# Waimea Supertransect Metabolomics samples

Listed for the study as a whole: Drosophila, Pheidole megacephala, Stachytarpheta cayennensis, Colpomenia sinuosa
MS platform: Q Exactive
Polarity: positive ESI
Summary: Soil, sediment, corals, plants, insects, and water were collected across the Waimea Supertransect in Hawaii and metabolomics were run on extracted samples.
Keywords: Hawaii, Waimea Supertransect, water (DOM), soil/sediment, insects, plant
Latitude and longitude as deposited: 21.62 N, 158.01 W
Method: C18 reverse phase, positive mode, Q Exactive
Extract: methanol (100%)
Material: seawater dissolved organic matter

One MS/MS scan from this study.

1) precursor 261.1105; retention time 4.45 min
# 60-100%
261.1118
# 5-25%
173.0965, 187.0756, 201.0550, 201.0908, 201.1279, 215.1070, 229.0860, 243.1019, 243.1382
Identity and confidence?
Best ion formula, uncertain: C15H17O4+. This scan alone may not settle the call.
